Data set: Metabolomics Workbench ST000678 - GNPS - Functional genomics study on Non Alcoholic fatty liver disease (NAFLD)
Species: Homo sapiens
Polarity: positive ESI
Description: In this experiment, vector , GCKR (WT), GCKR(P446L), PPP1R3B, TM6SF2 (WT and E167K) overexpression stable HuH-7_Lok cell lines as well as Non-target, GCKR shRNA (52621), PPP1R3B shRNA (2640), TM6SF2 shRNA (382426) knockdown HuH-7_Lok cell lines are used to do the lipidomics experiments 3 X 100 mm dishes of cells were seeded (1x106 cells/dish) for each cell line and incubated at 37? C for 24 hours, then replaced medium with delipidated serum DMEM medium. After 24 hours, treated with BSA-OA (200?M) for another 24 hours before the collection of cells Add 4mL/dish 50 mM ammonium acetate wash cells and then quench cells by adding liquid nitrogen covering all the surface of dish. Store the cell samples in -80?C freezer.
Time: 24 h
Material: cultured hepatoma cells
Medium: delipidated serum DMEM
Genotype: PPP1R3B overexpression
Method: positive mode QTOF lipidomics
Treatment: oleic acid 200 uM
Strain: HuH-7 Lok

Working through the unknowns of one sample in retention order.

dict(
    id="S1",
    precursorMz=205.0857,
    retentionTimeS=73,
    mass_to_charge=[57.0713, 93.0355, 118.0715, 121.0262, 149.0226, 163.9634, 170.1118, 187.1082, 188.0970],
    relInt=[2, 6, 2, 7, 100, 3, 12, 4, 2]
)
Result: Mass differences fit C4H8 to 149.0226. [M+H-H2O]+ of C12H14O4; probably Monobutyl phthalate, CCCCOC(=O)c1ccccc1C(=O)O or a near isomer. Likely class: Benzene and substituted derivatives.
Chance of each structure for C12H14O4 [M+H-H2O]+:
- Monobutyl phthalate, CCCCOC(=O)c1ccccc1C(=O)O (0.38)
- something else (0.62)

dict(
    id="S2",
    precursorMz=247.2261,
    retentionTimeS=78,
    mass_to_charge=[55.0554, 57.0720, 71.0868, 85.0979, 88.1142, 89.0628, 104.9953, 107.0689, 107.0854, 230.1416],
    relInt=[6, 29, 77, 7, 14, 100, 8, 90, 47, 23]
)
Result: Formula: undetermined. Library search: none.

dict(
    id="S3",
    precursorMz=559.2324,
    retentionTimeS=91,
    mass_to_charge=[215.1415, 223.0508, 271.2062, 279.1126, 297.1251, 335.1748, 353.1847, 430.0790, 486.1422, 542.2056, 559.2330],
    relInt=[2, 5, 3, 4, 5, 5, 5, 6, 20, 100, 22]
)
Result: Mass differences fit NH3 to 542.2056. Tentative formulas, best first: C34H31N4O4+ 0.36. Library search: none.
